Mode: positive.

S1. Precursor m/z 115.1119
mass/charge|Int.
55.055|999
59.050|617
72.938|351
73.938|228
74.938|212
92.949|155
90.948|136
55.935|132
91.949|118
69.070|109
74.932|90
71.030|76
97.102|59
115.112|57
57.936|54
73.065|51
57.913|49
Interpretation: Likely formula C7H14O ([M+H]+, ion C7H15O+). Confidence 0.85. Retention time: 12.9 min.
Possible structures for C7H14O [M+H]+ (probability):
5-Methyl-2-hexanone, CC(=O)CCC(C)C (20%)
Heptanal, CCCCCCC=O (9%)
4-methyl-2-hexanone, CCC(C)CC(C)=O (6%)
3-Heptanone, CCCCC(=O)CC (5%)
5-Methylhexan-3-one, CCC(=O)CC(C)C (3%)
other (57%)
Peaks:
115.112 C7H15O+ precursor
97.102 C7H13+
73.065 C4H9O+
69.070 C5H9+
59.050 C3H7O+
55.055 C4H7+

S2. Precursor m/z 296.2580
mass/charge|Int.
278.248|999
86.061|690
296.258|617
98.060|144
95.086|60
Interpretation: Ion formula C18H34NO2+; adduct and structure open. Retention time: 12.8 min.

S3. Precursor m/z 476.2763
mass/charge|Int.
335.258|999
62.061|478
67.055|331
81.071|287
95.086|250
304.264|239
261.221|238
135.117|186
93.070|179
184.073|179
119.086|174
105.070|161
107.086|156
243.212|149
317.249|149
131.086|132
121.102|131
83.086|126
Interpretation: Ion formula C23H43NO7P+; adduct and structure open. Class: Glycerophospholipids. Confidence 1.00. Retention time: 12.7 min.
Peaks:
317.249 C21H33O2+
304.264 C20H34NO+
243.212 C18H27+
184.073 C5H15NO4P+
135.117 C10H15+
131.086 C10H11+
121.102 C9H13+
119.086 C9H11+
107.086 C8H11+
105.070 C8H9+
95.086 C7H11+
93.070 C7H9+
83.086 C6H11+
81.071 C6H9+
67.055 C5H7+
62.061 C2H8NO+

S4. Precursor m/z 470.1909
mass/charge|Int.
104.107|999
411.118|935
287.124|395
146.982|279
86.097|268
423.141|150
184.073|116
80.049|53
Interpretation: Precursor loses C3H9N to 411.118. Small ions: 104.107 C5H14NO+, 86.097 C5H12N+, 80.049 C5H6N+. No formula scored well. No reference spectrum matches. Retention time: 13.0 min.

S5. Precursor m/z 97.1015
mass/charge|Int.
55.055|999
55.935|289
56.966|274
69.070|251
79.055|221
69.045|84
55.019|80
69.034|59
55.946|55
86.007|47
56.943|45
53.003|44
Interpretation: Precursor loses C2H4 to 69.070, C3H6 to 55.055. Small ions: 69.070 C5H9+. No formula scored well. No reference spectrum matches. Retention time: 12.9 min.

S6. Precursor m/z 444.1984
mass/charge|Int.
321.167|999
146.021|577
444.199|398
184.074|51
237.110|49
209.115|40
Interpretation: No formula scored well. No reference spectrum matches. Retention time: 12.6 min.

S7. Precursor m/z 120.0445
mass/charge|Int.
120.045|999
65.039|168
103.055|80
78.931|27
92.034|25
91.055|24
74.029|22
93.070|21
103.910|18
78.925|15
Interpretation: Ion formula C7H6NO+; adduct and structure open. Retention time: 12.9 min.

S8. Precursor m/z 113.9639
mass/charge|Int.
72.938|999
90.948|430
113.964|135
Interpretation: Reads as inorganic or metal-containing ion. Confidence 0.65. Retention time: 13.1 min.

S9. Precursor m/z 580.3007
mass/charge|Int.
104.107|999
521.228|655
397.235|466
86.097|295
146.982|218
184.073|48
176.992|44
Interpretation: Likely formula C28H48NO8P ([M+Na]+, ion C28H48NNaO8P+). Class: Glycerophospholipids. Confidence 0.87. Retention time: 13.0 min.
Peaks:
521.228 C25H39NaO8P+
176.992 C3H7NaO5P+
146.982 C2H5NaO4P+
104.107 C5H14NO+
86.097 C5H12N+

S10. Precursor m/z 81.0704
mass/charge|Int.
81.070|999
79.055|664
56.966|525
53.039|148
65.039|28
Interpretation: Precursor loses C2H4 to 53.039. Small ions: 79.055 C6H7+. No formula scored well. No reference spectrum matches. Retention time: 12.9 min.

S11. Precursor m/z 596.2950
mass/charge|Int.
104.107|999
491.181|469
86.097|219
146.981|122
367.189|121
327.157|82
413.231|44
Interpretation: Likely formula C28H48NO9P ([M+Na]+, ion C28H48NNaO9P+). Another ion of the same compound would help confirm this. Confidence 0.84. Retention time: 12.6 min.
Peaks:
146.981 C2H5NaO4P+
104.107 C5H14NO+
86.097 C5H12N+

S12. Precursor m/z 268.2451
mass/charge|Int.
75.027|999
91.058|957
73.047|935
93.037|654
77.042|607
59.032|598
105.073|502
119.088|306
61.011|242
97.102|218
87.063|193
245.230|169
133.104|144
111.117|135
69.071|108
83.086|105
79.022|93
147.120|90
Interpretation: No formula scored well. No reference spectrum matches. Retention time: 12.8 min.

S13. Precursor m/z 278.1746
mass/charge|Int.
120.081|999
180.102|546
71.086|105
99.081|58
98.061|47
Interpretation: [M+H]+ of C16H23NO3; a weak lead is Phe-C7:0, CCCCCCC(=O)NC(Cc1ccccc1)C(=O)O or something close to it. Class: Carboxylic acids and derivatives. Confidence 0.65. Retention time: 12.9 min.
Peaks:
180.102 C10H14NO2+
120.081 C8H10N+
99.081 C6H11O+
98.061 C5H8NO+
71.086 C5H11+

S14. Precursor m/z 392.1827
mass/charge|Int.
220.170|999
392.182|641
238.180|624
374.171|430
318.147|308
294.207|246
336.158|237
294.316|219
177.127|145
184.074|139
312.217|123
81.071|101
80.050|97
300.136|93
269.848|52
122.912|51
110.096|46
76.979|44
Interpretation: Precursor loses H3PO4 to 294.207. Small ions: 81.071 C6H9+, 80.050 C5H6N+. No formula scored well. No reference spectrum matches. Retention time: 13.1 min.

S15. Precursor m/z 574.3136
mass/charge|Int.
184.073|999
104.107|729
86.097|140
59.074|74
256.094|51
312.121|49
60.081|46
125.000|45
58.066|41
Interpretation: Likely formula C28H48NO9P ([M+H]+, ion C28H49NO9P+). Confidence 0.90. Retention time: 13.0 min.
Peaks:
184.073 C5H15NO4P+
125.000 C2H6O4P+
104.107 C5H14NO+
86.097 C5H12N+
60.081 C3H10N+
58.066 C3H8N+

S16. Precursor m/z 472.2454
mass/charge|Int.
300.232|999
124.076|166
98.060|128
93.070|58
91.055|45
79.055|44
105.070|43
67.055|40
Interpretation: Small ions: 124.076 C7H10NO+, 98.060 C5H8NO+, 93.070 C7H9+. No formula scored well. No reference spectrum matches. Retention time: 12.7 min.

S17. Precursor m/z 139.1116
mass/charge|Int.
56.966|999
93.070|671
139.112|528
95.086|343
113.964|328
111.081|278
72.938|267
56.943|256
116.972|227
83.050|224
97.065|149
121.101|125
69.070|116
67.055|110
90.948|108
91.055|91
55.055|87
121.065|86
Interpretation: Ion formula C9H15O+; adduct and structure open. Retention time: 13.0 min.

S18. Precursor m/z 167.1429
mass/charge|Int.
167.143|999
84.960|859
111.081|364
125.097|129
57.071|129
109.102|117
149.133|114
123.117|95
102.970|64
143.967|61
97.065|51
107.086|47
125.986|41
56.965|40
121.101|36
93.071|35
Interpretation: Likely formula C11H18O ([M+H]+, ion C11H19O+). Confidence 0.97. Retention time: 13.0 min.
Peaks:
167.143 C11H19O+ precursor
149.133 C11H17+
125.097 C8H13O+
123.117 C9H15+
121.101 C9H13+
111.081 C7H11O+
109.102 C8H13+
107.086 C8H11+
97.065 C6H9O+
93.071 C7H9+
57.071 C4H9+

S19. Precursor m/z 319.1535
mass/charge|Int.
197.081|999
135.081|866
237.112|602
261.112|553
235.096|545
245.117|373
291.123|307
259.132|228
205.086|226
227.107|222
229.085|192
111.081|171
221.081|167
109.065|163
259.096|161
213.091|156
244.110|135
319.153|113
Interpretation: Likely formula C18H22O5 ([M+H]+, ion C18H23O5+). Confidence 0.75. Retention time: 12.8 min.
Peaks:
319.153 C18H23O5+ precursor
291.123 C16H19O5+
244.110 C15H16O3+•
237.112 C13H17O4+
235.096 C13H15O4+
227.107 C15H15O2+
221.081 C12H13O4+
213.091 C14H13O2+
205.086 C12H13O3+
197.081 C10H13O4+
135.081 C9H11O+
111.081 C7H11O+
109.065 C7H9O+

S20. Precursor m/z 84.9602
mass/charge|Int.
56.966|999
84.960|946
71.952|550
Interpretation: Reads as inorganic or metal-containing ion. Confidence 0.80. Retention time: 13.1 min.

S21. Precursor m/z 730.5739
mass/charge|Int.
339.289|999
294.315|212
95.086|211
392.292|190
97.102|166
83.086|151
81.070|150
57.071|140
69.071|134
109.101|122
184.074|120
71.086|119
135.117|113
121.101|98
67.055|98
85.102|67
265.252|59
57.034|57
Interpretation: Ion formula C41H81NO7P+; adduct and structure open. Class: Glycerophospholipids. Confidence 1.00. Retention time: 12.7 min.
Peaks:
184.074 C5H15NO4P+
135.117 C10H15+
121.101 C9H13+
109.101 C8H13+
97.102 C7H13+
95.086 C7H11+
85.102 C6H13+
83.086 C6H11+
81.070 C6H9+
71.086 C5H11+
69.071 C5H9+
67.055 C5H7+
57.071 C4H9+
57.034 C3H5O+

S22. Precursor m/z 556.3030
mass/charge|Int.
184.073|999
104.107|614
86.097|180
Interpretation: Likely formula C28H46NO8P ([M+H]+, ion C28H47NO8P+). Class: Glycerophospholipids. Confidence 0.73. Retention time: 13.0 min.
Peaks:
184.073 C5H15NO4P+
104.107 C5H14NO+
86.097 C5H12N+

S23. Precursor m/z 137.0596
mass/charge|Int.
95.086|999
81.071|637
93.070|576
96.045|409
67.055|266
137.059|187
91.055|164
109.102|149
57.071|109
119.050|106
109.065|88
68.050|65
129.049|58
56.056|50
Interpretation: Ion formula C8H9O2+; adduct and structure open. Possibly formed in the source. Confidence 1.00. Retention time: 12.8 min.
Peaks:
137.059 C8H9O2+ precursor
119.050 C8H7O+
109.065 C7H9O+
93.070 C7H9+
91.055 C7H7+
81.071 C6H9+
67.055 C5H7+

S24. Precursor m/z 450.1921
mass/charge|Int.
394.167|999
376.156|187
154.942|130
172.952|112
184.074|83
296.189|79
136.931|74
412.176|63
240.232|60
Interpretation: Tentative composition C27H24N5O2+. Confidence 0.55. Retention time: 12.8 min.
Possible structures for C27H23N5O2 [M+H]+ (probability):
CCC(=O)N1CCc2ccc(-n3c(=O)ccc4cnc5ccc(-c6cnn(C)c6)cc5c43)cc21 (39%)
other (61%)
Peaks:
394.167 C24H20N5O+
376.156 C24H18N5+

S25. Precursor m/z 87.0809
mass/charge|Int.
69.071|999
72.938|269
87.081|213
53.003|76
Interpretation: Precursor loses H2O to 69.071. Small ions: 69.071 C5H9+. No formula scored well. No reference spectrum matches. Retention time: 12.9 min.

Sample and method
Organism: Caenorhabditis elegans
Instrument: Q Exactive HF
Method: MS2 acquisition: top5
Material: worm body (endo-metabolome)
Genotype: wild type (N2)
Title: Modular metabolite assembly in C. elegans depends on carboxylesterases and formation of lysosome-related organelles
